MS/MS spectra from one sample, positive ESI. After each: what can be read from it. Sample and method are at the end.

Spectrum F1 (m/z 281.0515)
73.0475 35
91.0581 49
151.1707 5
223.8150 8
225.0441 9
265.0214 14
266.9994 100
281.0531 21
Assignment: Reads as siloxane background ion. Observed at 15.1 min.

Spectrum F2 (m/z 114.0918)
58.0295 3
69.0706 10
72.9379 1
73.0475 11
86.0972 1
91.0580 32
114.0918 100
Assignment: Composition C6H12NO+; not identified further. Observed at 15.1 min.

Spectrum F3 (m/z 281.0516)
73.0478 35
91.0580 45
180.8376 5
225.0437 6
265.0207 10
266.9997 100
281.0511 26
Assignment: Reads as siloxane background ion. Observed at 15.2 min.

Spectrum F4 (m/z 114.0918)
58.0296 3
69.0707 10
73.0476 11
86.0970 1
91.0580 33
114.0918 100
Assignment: Composition C6H12NO+; not identified further. Observed at 15.2 min.

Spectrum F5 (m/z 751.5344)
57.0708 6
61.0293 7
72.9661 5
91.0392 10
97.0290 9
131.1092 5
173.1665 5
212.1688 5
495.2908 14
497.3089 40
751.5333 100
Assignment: By mass alone: 97.0290 C5H5O2+, 91.0392 C3H7O3+. No formula scored well. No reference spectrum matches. Observed at 15.3 min.

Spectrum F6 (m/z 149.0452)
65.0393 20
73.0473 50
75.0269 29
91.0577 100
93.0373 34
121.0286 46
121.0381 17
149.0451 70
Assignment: No formula scored well. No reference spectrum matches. Observed at 15.3 min.

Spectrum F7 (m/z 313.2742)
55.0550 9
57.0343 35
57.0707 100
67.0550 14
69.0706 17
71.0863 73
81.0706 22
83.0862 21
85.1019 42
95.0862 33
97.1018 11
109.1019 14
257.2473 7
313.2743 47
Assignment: Likely the lipid MG 16:0 (C19H38O4, [M+H-H2O]+). Observed at 15.3 min.
Peak assignments: 55.0550: C4H7+; 57.0343: C3H5O+; 57.0707: C4H9+; 67.0550: C5H7+; 69.0706: C5H9+; 71.0863: C5H11+; 81.0706: C6H9+; 83.0862: C6H11+; 85.1019: C6H13+; 95.0862: C7H11+; 97.1018: C7H13+; 109.1019: C8H13+; 313.2743: C19H37O3+ precursor

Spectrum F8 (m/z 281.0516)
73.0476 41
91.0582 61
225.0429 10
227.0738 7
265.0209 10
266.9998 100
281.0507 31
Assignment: Reads as siloxane background ion. Observed at 15.3 min.

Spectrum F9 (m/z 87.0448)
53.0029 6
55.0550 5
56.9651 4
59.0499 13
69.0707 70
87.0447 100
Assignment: Mass differences fit CO to 59.0499. By mass alone: 59.0499 C3H7O+. No formula scored well. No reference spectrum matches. Observed at 15.3 min.

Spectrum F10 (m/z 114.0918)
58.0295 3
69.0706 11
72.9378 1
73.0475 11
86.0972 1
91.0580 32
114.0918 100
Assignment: Composition C6H12NO+; not identified further. Observed at 15.3 min.

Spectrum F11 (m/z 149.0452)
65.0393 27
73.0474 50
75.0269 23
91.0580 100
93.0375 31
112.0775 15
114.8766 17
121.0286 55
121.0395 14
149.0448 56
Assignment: No formula scored well. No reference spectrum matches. Observed at 15.4 min.

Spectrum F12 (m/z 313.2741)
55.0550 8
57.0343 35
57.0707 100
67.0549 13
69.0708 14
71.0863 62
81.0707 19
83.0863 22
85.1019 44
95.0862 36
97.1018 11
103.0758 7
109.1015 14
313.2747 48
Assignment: Likely the lipid MG 16:0 (C19H38O4, [M+H-H2O]+). Observed at 15.4 min.
Peak assignments: 55.0550: C4H7+; 57.0343: C3H5O+; 57.0707: C4H9+; 67.0549: C5H7+; 69.0708: C5H9+; 71.0863: C5H11+; 81.0707: C6H9+; 83.0863: C6H11+; 85.1019: C6H13+; 95.0862: C7H11+; 97.1018: C7H13+; 103.0758: C5H11O2+; 109.1015: C8H13+; 313.2747: C19H37O3+ precursor

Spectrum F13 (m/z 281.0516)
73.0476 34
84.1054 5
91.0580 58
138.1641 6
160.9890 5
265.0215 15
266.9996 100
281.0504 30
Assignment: Reads as siloxane background ion. Observed at 15.4 min.

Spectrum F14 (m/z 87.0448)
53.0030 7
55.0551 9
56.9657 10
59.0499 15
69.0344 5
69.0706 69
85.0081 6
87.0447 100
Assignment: Mass differences fit CO to 59.0499. By mass alone: 59.0499 C3H7O+. No formula scored well. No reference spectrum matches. Observed at 15.4 min.

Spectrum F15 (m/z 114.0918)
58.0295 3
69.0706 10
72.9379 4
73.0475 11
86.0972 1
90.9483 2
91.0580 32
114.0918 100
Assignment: Composition C6H12NO+; not identified further. Observed at 15.4 min.

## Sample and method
Species: Synechococcus elongatus
Instrument: Q Exactive HF
Study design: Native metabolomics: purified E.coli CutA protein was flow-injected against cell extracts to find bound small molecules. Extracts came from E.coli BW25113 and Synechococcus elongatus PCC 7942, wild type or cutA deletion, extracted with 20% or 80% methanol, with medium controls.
Sample metadata: extract: 80% methanol; genotype: cutA knockout; treatment: CutA protein flow injection
Dataset: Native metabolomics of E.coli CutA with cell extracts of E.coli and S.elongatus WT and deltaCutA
